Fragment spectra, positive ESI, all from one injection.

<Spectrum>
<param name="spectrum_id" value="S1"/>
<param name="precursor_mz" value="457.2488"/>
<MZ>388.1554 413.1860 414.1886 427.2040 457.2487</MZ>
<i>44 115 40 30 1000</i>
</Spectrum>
Ion C29H33N2O3+, likely [M+H]+ of C29H32N2O3; structure open. A better scan would help confirm this. RT 368 s.
Peak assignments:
- 457.2487 = precursor
- 413.1860 = C26H25N2O3+ loss of C3H8

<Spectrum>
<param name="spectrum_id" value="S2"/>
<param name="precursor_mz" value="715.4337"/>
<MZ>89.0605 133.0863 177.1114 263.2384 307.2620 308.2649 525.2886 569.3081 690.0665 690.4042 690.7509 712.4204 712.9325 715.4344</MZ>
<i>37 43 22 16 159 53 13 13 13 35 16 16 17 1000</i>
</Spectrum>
By mass alone: 133.0863 C6H13O3+. Often a marker: 133.0863 (polyethylene glycol unit); isomers are possible. RT 390 s.

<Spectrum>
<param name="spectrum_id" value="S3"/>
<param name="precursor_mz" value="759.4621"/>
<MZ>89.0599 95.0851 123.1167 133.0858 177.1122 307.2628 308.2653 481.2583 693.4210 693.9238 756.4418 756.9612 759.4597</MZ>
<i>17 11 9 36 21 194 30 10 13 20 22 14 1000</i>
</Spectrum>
By mass alone: 133.0858 C6H13O3+, 95.0851 C7H11+, 89.0599 C4H9O2+. Often a marker: 133.0858 (polyethylene glycol unit); isomers are possible. RT 391 s.

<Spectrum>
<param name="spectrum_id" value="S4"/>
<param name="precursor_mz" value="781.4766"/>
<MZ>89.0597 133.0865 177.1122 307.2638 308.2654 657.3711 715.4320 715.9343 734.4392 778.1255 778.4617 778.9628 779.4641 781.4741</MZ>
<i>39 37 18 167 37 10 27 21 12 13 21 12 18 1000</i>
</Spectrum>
Tentative composition C42H69O13+. A better scan would help confirm this. RT 393 s.
Peak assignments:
- 781.4741 = precursor
- 307.2638 = C20H35O2+
- 177.1122 = C8H17O4+
- 133.0865 = C6H13O3+
- 89.0597 = C4H9O2+
Candidates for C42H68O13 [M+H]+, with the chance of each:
- Saikosaponin A, CC1OC(OC2CCC3(C)C(CCC4(C)C3C=CC35OCC6(CCC(C)(C)CC63)C(O)CC45C)C2(C)CO)C(O)C(OC2OC(CO)C(O)C(O)C2O)C1O (0.30)
- none of these (0.70)

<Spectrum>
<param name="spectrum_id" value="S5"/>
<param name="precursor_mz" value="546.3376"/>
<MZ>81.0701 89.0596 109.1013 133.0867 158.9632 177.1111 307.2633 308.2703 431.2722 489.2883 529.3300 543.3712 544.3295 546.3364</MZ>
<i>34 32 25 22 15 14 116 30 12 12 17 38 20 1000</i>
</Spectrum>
By mass alone: 109.1013 C8H13+, 89.0596 C4H9O2+, 81.0701 C6H9+. Often a marker: 89.0596 (polyethylene glycol unit); isomers are possible. RT 406 s.

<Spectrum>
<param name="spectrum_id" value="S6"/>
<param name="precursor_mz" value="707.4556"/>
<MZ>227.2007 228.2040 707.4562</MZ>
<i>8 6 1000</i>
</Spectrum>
Likely CCCCCCCCCCCC(=O)OCCOCCOCCOCCOCCOCCOCCOCCOCCOCCOCCO or a close isomer (C34H68O13, [M+Na]+). RT 415 s.
Peak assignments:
- 707.4562 = precursor
- 227.2007 = C14H27O2+
Candidates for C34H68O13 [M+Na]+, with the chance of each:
- CCCCCCCCCCCC(=O)OCCOCCOCCOCCOCCOCCOCCOCCOCCOCCOCCO (0.70)
- none of these (0.30)

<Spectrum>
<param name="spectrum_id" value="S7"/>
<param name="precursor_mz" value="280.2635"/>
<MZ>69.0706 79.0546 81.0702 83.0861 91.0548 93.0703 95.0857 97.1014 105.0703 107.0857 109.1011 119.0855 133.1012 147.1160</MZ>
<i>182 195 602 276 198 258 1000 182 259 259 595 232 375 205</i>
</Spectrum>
A weak lead: FA 18:2 amide, C18H33NO, [M+H]+. RT 449 s.
Peak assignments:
- 147.1160 = C11H15+ loss of C7H19NO
- 133.1012 = C10H13+ loss of C8H21NO
- 119.0855 = C9H11+ loss of C9H23NO
- 109.1011 = C8H13+ loss of C10H21NO
- 107.0857 = C8H11+ loss of C10H23NO
- 105.0703 = C8H9+ loss of C10H25NO
- 97.1014 = C7H13+ loss of C11H21NO
- 95.0857 = C7H11+ loss of C11H23NO
- 93.0703 = C7H9+ loss of C11H25NO
- 91.0548 = C7H7+ loss of C11H27NO
- 83.0861 = C6H11+ loss of C12H23NO
- 81.0702 = C6H9+ loss of C12H25NO
- 79.0546 = C6H7+
- 69.0706 = C5H9+

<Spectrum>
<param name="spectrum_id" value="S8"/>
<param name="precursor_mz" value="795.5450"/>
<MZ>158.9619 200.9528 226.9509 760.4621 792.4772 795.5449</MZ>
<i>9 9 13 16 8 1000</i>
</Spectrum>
Tentative composition C39H80NaO14+. Another ion of the same compound would help confirm this. RT 459 s.

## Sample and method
Source given for the study: Marine Sediment
Instrument: impact
Study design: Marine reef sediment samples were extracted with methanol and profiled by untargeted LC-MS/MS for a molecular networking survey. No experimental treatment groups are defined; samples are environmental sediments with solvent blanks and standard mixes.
Sample metadata: extract: 50% methanol; method: C18 RP-UHPLC, positive mode, Bruker maXis Impact; material: marine reef sediment
Study: SEED Sediment Samples Dec 2018
Keywords: Marine Sediment, Reef, Soil
